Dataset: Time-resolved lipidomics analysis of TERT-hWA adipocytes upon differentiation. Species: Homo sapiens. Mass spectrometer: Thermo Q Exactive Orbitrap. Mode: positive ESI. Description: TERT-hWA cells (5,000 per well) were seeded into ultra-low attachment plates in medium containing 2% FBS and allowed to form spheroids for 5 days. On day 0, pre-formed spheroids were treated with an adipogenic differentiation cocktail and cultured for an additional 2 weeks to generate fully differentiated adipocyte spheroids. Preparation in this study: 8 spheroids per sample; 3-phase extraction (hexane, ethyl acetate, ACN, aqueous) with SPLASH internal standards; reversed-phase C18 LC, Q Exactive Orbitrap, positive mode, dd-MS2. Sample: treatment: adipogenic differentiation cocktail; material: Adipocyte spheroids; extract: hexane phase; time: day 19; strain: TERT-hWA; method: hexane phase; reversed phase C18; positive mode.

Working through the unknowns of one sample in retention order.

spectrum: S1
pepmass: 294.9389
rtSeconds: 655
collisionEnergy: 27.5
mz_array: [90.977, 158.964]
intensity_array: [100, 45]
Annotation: Reads as inorganic or metal-containing ion.

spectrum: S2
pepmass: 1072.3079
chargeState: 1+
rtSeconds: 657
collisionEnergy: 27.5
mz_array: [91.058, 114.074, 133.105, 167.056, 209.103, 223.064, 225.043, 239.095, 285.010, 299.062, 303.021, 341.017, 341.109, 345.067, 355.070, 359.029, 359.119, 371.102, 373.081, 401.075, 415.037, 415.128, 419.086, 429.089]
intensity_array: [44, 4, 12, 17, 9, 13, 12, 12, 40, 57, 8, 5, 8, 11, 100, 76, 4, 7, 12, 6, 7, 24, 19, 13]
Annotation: Reads as siloxane background ion.

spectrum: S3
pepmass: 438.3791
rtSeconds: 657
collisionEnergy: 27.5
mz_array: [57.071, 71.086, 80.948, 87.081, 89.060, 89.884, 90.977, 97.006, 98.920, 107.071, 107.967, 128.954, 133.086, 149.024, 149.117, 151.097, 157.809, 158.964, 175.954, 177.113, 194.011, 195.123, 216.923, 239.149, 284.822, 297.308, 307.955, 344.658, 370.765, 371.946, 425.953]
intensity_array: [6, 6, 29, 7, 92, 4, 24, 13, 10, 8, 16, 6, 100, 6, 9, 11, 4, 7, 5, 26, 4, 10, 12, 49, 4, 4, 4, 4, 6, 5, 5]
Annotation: Ion C23H52NO6+, likely [M+NH4]+ of C23H48O6; structure open. Class: Organooxygen compounds.
Candidates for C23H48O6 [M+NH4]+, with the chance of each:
2-[2-[2-[2-(2-tridecoxyethoxy)ethoxy]ethoxy]ethoxy]ethanol, CCCCCCCCCCCCCOCCOCCOCCOCCOCCO, p=30%
CCCCCCCCCCCC(C)OCCOCCOCCOCCOCCO (in silico), p=7%
something else, p=63%
Annotated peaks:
57.071 C4H9+
71.086 C5H11+
87.081 C5H11O+
107.071 C4H11O3+
149.117 C7H17O3+
151.097 C6H15O4+
195.123 C8H19O5+
239.149 C10H23O6+ loss of C13H29N

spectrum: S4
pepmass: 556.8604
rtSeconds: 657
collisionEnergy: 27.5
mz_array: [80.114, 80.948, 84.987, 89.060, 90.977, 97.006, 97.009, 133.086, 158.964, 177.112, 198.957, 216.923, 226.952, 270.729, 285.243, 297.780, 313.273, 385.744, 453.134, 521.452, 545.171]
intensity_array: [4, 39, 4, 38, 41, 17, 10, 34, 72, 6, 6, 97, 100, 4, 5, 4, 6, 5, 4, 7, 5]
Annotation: Reads as inorganic or metal-containing ion.

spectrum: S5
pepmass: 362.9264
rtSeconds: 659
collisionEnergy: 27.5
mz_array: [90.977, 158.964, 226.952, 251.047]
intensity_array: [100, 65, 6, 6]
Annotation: Likely salt cluster ion: C5H5O10Na6+.

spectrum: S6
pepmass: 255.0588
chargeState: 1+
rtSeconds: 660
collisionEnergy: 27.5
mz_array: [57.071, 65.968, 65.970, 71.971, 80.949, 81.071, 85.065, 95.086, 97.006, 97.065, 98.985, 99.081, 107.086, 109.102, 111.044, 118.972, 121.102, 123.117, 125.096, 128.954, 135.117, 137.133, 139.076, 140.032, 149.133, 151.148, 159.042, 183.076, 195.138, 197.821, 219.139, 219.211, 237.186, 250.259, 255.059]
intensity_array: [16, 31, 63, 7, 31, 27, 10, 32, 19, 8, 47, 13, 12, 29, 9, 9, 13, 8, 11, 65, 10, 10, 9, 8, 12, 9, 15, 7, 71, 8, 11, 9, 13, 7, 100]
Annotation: Not annotated.

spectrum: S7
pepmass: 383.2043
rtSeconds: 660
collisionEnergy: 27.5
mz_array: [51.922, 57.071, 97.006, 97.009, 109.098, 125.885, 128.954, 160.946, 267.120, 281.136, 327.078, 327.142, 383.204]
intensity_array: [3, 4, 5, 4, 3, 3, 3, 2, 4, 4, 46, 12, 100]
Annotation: Composition C18H32NaO7+; not identified further.

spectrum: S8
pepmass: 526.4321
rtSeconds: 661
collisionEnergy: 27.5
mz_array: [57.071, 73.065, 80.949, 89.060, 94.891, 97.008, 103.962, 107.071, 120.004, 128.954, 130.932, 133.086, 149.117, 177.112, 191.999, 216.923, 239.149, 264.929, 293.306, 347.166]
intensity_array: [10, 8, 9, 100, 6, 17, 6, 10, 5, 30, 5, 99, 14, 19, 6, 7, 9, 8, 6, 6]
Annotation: Ion C27H60NO8+, likely [M+NH4]+ of C27H56O8; structure open. Class: Organooxygen compounds.
Candidates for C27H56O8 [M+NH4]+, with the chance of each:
CCCCCCCCCCCCCOCCOCCOCCOCCOCCOCCOCCO, p=27%
CC(C)CCCCCCCCCCOCCOCCOCCOCCOCCOCCOCCO, p=7%
CCCCCCCCCCCC(C)OCCOCCOCCOCCOCCOCCOCCO (in silico), p=4%
something else, p=62%
Annotated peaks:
57.071 C4H9+
73.065 C4H9O+
107.071 C4H11O3+
149.117 C7H17O3+
239.149 C10H23O6+
